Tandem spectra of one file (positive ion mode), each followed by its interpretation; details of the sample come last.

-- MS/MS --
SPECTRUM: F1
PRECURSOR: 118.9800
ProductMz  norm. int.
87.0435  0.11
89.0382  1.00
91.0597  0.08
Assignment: Likely inorganic or metal-containing ion. A better scan would help confirm this. (p = 0.78). Retention time: 9.8 min.

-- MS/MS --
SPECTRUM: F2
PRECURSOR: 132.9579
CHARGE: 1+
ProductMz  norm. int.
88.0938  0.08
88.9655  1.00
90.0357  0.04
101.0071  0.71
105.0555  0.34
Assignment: Likely inorganic or metal-containing ion. A better scan would help confirm this. (p = 0.75). Retention time: 9.8 min.

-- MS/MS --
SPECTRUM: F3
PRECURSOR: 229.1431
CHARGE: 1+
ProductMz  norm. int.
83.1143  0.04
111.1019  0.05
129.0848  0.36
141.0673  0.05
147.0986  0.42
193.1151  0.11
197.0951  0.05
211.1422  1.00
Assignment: Tentative composition C12H21O4+. A better scan would help confirm this. Some main peaks are unassigned, so the spectrum may be mixed. Retention time: 9.8 min.

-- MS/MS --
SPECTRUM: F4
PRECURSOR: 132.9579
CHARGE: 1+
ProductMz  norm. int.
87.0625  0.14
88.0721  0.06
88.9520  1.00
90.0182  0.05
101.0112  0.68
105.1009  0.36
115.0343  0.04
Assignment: Likely inorganic or metal-containing ion. A better scan would help confirm this. (p = 0.67). Retention time: 9.8 min.

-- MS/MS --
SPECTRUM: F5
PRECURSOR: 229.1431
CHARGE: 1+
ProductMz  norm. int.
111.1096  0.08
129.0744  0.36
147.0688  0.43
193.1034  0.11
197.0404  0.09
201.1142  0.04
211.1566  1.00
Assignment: Ion formula C12H21O4+; adduct and structure open. A better scan would help confirm this. Some main peaks are unassigned, so the spectrum may be mixed. Retention time: 9.8 min.

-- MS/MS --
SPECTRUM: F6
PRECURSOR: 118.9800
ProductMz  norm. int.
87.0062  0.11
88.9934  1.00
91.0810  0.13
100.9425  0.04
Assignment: Likely inorganic or metal-containing ion. A better scan would help confirm this. (p = 0.78). Retention time: 9.8 min.

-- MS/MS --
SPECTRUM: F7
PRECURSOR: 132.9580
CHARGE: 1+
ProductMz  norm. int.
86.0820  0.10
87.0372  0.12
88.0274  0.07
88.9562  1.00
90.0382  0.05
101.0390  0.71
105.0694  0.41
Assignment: Likely inorganic or metal-containing ion. A better scan would help confirm this. (p = 0.70). Retention time: 9.8 min.

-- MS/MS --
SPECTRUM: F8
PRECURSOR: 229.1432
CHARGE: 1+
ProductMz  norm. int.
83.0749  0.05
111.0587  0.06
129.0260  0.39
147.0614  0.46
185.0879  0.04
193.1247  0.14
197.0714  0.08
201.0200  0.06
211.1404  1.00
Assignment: Tentative composition C12H21O4+. A better scan would help confirm this. Some main peaks are unassigned, so the spectrum may be mixed. Retention time: 9.8 min.

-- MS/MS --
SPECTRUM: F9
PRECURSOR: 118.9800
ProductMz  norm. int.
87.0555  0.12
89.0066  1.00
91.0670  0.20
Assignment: Likely inorganic or metal-containing ion. A better scan would help confirm this. (p = 0.78). Retention time: 9.9 min.

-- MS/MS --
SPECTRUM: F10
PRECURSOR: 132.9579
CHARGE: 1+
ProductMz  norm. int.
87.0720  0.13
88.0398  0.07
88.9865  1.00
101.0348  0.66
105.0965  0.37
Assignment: Likely inorganic or metal-containing ion. A better scan would help confirm this. (p = 0.71). Retention time: 9.9 min.

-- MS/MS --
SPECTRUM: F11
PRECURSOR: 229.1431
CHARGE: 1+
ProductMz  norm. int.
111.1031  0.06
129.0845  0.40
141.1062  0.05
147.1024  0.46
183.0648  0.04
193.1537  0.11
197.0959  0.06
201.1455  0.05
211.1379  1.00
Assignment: Tentative composition C12H21O4+. A better scan would help confirm this. Some main peaks are unassigned, so the spectrum may be mixed. Retention time: 9.9 min.

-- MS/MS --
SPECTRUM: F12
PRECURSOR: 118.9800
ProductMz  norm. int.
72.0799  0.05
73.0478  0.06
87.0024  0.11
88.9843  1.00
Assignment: Likely inorganic or metal-containing ion. A better scan would help confirm this. (p = 0.78). Retention time: 9.9 min.

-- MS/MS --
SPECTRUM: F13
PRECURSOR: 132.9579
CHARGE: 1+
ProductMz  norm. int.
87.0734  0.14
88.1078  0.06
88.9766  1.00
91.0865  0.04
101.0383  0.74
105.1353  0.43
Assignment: Likely inorganic or metal-containing ion. A better scan would help confirm this. (p = 0.58). Retention time: 9.9 min.

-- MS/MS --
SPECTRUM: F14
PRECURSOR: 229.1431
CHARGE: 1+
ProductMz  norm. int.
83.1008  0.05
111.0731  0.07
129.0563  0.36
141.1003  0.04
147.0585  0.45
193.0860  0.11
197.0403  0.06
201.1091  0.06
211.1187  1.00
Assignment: Ion formula C12H21O4+; adduct and structure open. A better scan would help confirm this. Some main peaks are unassigned, so the spectrum may be mixed. Retention time: 9.9 min.

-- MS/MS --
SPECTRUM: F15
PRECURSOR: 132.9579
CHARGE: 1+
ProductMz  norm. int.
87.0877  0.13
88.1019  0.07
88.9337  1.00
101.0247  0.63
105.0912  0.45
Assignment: Likely inorganic or metal-containing ion. A better scan would help confirm this. (p = 0.61). Retention time: 9.9 min.

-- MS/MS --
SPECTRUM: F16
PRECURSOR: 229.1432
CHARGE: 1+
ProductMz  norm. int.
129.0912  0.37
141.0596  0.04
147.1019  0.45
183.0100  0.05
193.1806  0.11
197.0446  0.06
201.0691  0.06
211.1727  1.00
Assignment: Tentative composition C12H21O4+. A better scan would help confirm this. Some main peaks are unassigned, so the spectrum may be mixed. Retention time: 9.9 min.

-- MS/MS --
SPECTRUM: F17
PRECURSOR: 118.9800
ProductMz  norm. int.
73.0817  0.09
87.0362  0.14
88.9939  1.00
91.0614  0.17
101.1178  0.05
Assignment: Likely inorganic or metal-containing ion. A better scan would help confirm this. (p = 0.78). Retention time: 9.9 min.

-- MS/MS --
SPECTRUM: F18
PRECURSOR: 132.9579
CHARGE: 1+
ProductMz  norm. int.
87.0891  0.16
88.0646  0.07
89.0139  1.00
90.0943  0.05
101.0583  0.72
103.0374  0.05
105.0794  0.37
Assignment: Likely inorganic or metal-containing ion. A better scan would help confirm this. (p = 0.64). Retention time: 9.9 min.

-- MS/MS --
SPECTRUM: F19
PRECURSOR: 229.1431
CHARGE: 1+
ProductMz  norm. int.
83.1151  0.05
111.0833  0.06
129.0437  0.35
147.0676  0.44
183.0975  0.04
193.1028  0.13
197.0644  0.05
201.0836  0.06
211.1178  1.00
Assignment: Ion formula C12H21O4+; adduct and structure open. A better scan would help confirm this. Some main peaks are unassigned, so the spectrum may be mixed. Retention time: 9.9 min.

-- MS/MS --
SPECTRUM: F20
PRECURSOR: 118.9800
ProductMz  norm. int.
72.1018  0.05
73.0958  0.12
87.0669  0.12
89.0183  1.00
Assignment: Likely inorganic or metal-containing ion. A better scan would help confirm this. (p = 0.78). Retention time: 9.9 min.

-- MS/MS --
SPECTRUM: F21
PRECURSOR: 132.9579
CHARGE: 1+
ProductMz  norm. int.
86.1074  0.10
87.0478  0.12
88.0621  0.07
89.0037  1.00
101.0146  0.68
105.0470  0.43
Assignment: Likely inorganic or metal-containing ion. A better scan would help confirm this. (p = 0.74). Retention time: 9.9 min.

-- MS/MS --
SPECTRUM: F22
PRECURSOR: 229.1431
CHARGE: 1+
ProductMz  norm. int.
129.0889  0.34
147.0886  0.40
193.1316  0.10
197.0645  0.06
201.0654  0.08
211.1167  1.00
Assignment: Tentative composition C12H21O4+. A better scan would help confirm this. Some main peaks are unassigned, so the spectrum may be mixed. Retention time: 9.9 min.

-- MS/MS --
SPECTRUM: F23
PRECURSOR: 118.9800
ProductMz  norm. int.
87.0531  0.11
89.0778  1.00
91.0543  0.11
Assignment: Likely inorganic or metal-containing ion. A better scan would help confirm this. (p = 0.78). Retention time: 9.9 min.

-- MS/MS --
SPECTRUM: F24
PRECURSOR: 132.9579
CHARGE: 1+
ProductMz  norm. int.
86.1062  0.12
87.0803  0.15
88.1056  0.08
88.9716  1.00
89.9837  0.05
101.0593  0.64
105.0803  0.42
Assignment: Likely inorganic or metal-containing ion. A better scan would help confirm this. (p = 0.74). Retention time: 10.0 min.

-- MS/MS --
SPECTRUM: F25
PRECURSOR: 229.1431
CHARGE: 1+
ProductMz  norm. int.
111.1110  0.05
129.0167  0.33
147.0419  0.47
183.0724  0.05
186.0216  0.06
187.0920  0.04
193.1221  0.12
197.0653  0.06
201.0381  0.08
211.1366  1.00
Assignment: Mass differences fit 2 H2O to 193.1221. Ion formula C12H21O4+; adduct and structure open. A better scan would help confirm this. Some main peaks are unassigned, so the spectrum may be mixed. Retention time: 10.0 min.

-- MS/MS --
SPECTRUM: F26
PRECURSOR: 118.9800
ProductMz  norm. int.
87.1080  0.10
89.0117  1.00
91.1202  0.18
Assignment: Likely inorganic or metal-containing ion. A better scan would help confirm this. (p = 0.78). Retention time: 10.0 min.

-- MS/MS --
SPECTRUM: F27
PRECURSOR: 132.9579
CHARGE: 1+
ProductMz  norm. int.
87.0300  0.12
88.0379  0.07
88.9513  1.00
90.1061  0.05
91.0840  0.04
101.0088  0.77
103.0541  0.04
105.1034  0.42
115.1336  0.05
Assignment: Likely inorganic or metal-containing ion. A better scan would help confirm this. (p = 0.70). Retention time: 10.0 min.

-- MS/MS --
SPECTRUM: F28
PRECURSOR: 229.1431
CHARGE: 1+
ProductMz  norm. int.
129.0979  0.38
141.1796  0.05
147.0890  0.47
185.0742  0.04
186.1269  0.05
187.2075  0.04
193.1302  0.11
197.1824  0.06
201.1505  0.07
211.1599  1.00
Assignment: Tentative composition C12H21O4+. A better scan would help confirm this. Some main peaks are unassigned, so the spectrum may be mixed. Retention time: 10.0 min.

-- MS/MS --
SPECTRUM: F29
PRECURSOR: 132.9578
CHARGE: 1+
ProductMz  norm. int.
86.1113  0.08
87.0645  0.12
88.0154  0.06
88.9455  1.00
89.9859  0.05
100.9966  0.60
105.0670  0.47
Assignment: Likely inorganic or metal-containing ion. A better scan would help confirm this. (p = 0.72). Retention time: 10.0 min.

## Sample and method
Sample origin: Homo sapiens
MS platform: LTQ Orbitrap Velos (Thermo Scientific)
Preparation in this study: Plasma extraction, reverse phase LC-MS on LTQ Orbitrap Velos, positive electrospray ionization, two analytical batches with pooled QC injections.
Study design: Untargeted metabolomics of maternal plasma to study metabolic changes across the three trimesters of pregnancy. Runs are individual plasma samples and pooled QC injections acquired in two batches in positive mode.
Material: maternal plasma
Title: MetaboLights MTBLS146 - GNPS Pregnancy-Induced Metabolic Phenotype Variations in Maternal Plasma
Tags: Homo sapiens
